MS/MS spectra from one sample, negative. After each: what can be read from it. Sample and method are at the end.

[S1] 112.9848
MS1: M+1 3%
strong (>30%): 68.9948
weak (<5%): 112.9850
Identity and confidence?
Likely Trifluoroacetic acid, O=C(O)C(F)(F)F (C2HF3O2, [M-H]-). Likely class: Carboxylic acids and derivatives. This scan alone may not settle the call. Retention time: 2.7 min. CE 57.
Assigned peaks: 68.9948 CF3- (CO2 lost); 112.9850 precursor
Chance of each structure for C2HF3O2 [M-H]-: Trifluoroacetic acid, O=C(O)C(F)(F)F, p=0.78; not listed, p=0.22

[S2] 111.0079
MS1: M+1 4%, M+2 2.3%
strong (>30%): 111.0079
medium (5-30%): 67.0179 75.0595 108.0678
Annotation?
C5H3O3-; most likely C5H4O3 as [M-H]-. No structure assigned. Retention time: 2.7 min. CE 57.
Assigned peaks: 67.0179 C4H3O- (CO2 lost); 111.0079 precursor
Chance of each structure for C5H4O3 [M-H]-: 3-Furoic acid, O=C(O)c1ccoc1, p=0.36; 2-Furoic acid, O=C(O)c1ccco1, p=0.06; not listed, p=0.58

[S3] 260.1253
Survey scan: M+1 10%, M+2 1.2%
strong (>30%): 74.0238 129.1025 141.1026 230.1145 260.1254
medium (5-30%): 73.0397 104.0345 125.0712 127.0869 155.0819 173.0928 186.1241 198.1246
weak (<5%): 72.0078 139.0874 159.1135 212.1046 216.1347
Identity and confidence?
Precursor loses CH2O to 230.1145, C2H2O3 to 186.1241. Candidate ion formulas, none certain: C10H18N3O5- 0.78. If right, neutral C10H19N3O5, [M-H]-. Under C10H18N3O5-: fragments: 230.1145 C9H16N3O4-, 198.1246 C9H16N3O2-, 186.1241 C8H16N3O2-, 173.0928 C7H13N2O3-, 159.1135 C7H15N2O2-, 155.0819 C7H11N2O2-, 141.1026 C7H13N2O-, 139.0874 C7H11N2O-, 129.1025 C6H13N2O-, 127.0869 C6H11N2O-, 125.0712 C6H9N2O-, 104.0345 C3H6NO3-, 74.0238 C2H4NO2-, 73.0397 C2H5N2O-. Retention time: 2.7 min. CE 57.

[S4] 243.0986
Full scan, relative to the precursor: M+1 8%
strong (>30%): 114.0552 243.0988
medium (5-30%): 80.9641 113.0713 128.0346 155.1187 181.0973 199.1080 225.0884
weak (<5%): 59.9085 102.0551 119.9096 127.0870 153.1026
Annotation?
Tentatively Prolylglutamic acid, O=C(O)CCC(NC(=O)C1CCCN1)C(=O)O or a related isomer (C10H16N2O5, [M-H]-). Likely class: Carboxylic acids and derivatives. Retention time: 2.8 min. CE 57.
Assigned peaks: 102.0551 C4H8NO2-; 113.0713 C5H9N2O-; 114.0552 C5H8NO2-; 127.0870 C6H11N2O-; 128.0346 C5H6NO3-; 153.1026 C8H13N2O- (C2H2O4 lost); 155.1187 C8H15N2O- (C2O4 lost); 181.0973 C9H13N2O2- (CH2O3 lost); 199.1080 C9H15N2O3- (CO2 lost); 225.0884 C10H13N2O4- (H2O lost); 243.0988 precursor
Chance of each structure for C10H16N2O5 [M-H]-: Prolylglutamic acid, O=C(O)CCC(NC(=O)C1CCCN1)C(=O)O, p=0.60; not listed, p=0.40

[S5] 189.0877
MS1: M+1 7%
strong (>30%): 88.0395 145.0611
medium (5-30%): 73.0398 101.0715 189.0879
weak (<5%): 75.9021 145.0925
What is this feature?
Tentatively H-thr-ala-oh, CC(NC(=O)C(N)C(C)O)C(=O)O or a related isomer (C7H14N2O4, [M-H]-). Likely class: Carboxylic acids and derivatives. Retention time: 2.8 min. CE 57.
Assigned peaks: 73.0398 C2H5N2O-; 88.0395 C3H6NO2-; 101.0715 C4H9N2O- (C3H4O3 lost); 145.0611 C5H9N2O3- (C2H4O lost); 189.0879 precursor
Chance of each structure for C7H14N2O4 [M-H]-: H-thr-ala-oh, CC(NC(=O)C(N)C(C)O)C(=O)O, p=0.57; not listed, p=0.43

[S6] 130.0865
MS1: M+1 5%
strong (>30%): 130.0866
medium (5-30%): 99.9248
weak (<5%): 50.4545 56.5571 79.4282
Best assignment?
Best ion formula, uncertain: C6H12NO2-. This scan alone may not settle the call. Retention time: 2.8 min. CE 57.

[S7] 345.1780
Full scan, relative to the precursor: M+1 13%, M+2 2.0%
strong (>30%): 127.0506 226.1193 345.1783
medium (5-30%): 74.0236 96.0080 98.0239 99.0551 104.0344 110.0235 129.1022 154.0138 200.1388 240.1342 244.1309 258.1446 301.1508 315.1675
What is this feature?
Probably not a sample metabolite as such: magnesium adduct ion, MgC18H27NO4-. Retention time: 2.8 min. CE 57.

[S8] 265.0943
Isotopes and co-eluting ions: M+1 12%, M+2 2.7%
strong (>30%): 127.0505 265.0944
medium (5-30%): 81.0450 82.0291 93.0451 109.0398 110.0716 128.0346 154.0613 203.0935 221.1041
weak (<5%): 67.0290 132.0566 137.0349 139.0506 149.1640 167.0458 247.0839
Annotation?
[M-H]- of C11H14N4O4; probably O=C1CCC(C(=O)NC(Cc2cnc[nH]2)C(=O)O)N1 or a near isomer. Likely class: Carboxylic acids and derivatives. Retention time: 2.8 min. CE 57.
Assigned peaks: 67.0290 C3H3N2-; 81.0450 C4H5N2-; 82.0291 C4H4NO-; 93.0451 C5H5N2-; 109.0398 C5H5N2O-; 110.0716 C5H8N3-; 127.0505 C5H7N2O2-; 128.0346 C5H6NO3-; 132.0566 C7H6N3-; 137.0349 C6H5N2O2-; 139.0506 C6H7N2O2-; 154.0613 C6H8N3O2-; 167.0458 C7H7N2O3- (C4H6N2O lost); 203.0935 C10H11N4O- (CH2O3 lost); 221.1041 C10H13N4O2- (CO2 lost); 247.0839 C11H11N4O3- (H2O lost); 265.0944 precursor
Chance of each structure for C11H14N4O4 [M-H]-: O=C1CCC(C(=O)NC(Cc2cnc[nH]2)C(=O)O)N1, p=0.71; not listed, p=0.29

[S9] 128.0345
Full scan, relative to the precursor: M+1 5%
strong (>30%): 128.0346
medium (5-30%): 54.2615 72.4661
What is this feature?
Ion formula C5H6NO3-; adduct and structure open. Another ion of the same compound would help confirm this. Retention time: 2.8 min. CE 57.

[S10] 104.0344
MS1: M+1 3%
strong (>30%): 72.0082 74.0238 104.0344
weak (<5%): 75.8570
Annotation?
Likely SERINE, NC(CO)C(=O)O (C3H7NO3, [M-H]-). Likely class: Carboxylic acids and derivatives. This scan alone may not settle the call. Retention time: 2.8 min. CE 57.
Assigned peaks: 72.0082 C2H2NO2- (CH4O lost); 74.0238 C2H4NO2- glycinate; 104.0344 precursor
Chance of each structure for C3H7NO3 [M-H]-: SERINE, NC(CO)C(=O)O, p=0.86; not listed, p=0.14

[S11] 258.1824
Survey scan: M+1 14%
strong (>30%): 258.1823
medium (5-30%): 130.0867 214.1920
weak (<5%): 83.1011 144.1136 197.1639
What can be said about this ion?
[M-H]- of C12H25N3O3; probably H-Lys-Leu-OH, CC(C)CC(NC(=O)C(N)CCCCN)C(=O)O or a near isomer. Likely class: Carboxylic acids and derivatives. Retention time: 2.8 min. CE 57.
Assigned peaks: 130.0867 C6H12NO2-; 144.1136 C6H14N3O-; 197.1639 C11H21N2O- (CH3NO2 lost); 214.1920 C11H24N3O- (CO2 lost); 258.1823 precursor
Chance of each structure for C12H25N3O3 [M-H]-: H-Lys-Leu-OH, CC(C)CC(NC(=O)C(N)CCCCN)C(=O)O, p=0.38; Lysyl-Isoleucine, CCC(C)C(NC(=O)C(N)CCCCN)C(=O)O, p=0.14; not listed, p=0.48

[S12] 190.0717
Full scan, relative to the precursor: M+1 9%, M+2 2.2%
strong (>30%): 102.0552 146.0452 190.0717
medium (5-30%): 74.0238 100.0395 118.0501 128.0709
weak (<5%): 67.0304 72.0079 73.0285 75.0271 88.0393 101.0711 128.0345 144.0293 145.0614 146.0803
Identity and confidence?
[M-H]- of C7H13NO5; best candidate, uncertain: N-lactoylthreonine, CC(O)C(=O)NC(C(=O)O)C(C)O. Likely class: Carboxylic acids and derivatives. Retention time: 2.8 min. CE 57.
Assigned peaks: 74.0238 C2H4NO2-; 88.0393 C3H6NO2-; 100.0395 C4H6NO2- (C3H6O3 lost); 102.0552 C4H8NO2- (C3H4O3 lost); 118.0501 C4H8NO3- (C3H4O2 lost); 128.0345 C5H6NO3- (C2H6O2 lost); 128.0709 C6H10NO2- (CH2O3 lost); 146.0452 C5H8NO4- (C2H4O lost); 190.0717 precursor
Chance of each structure for C7H13NO5 [M-H]-: N-lactoylthreonine, CC(O)C(=O)NC(C(=O)O)C(C)O, p=0.64; not listed, p=0.36

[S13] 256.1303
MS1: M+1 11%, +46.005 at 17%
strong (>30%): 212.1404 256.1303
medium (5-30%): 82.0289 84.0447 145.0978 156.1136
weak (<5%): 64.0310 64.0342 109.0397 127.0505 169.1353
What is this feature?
[M-H]- of C11H19N3O4; probably PyroGlu-Lys, NCCCCC(NC(=O)C1CCC(=O)N1)C(=O)O or a near isomer. Likely class: Carboxylic acids and derivatives. Retention time: 2.8 min. CE 57.
Assigned peaks: 82.0289 C4H4NO-; 84.0447 C4H6NO-; 109.0397 C5H5N2O-; 127.0505 C5H7N2O2-; 145.0978 C6H13N2O2-; 156.1136 C7H14N3O-; 212.1404 C10H18N3O2- (CO2 lost); 256.1303 precursor
Chance of each structure for C11H19N3O4 [M-H]-: PyroGlu-Lys, NCCCCC(NC(=O)C1CCC(=O)N1)C(=O)O, p=0.70; not listed, p=0.30

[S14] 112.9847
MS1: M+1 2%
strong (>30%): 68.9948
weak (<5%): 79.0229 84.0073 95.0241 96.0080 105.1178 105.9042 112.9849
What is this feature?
[M-H]- of C2HF3O2; best candidate, uncertain: Trifluoroacetic acid, O=C(O)C(F)(F)F. Retention time: 2.8 min. CE 57.
Assigned peaks: 68.9948 CF3- (CO2 lost); 112.9849 precursor
Chance of each structure for C2HF3O2 [M-H]-: Trifluoroacetic acid, O=C(O)C(F)(F)F, p=0.53; not listed, p=0.47

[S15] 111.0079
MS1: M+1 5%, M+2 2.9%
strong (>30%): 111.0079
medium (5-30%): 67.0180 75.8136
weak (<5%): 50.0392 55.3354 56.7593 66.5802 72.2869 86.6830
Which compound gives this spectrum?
Ion formula C5H3O3-; adduct and structure open. This scan alone may not settle the call. Retention time: 2.8 min. CE 57.

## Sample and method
MS platform: Thermo Q Exactive HF hybrid Orbitrap
Sample: dose: 20 µM; medium: Brain Heart Infusion; run type: medium control; material: bacterial growth medium; factor: Hexachlorophene; chromatography: HILIC; ACQUITY UPLC BEH Amide (150 x 2.1mm,1.7um)
Dataset: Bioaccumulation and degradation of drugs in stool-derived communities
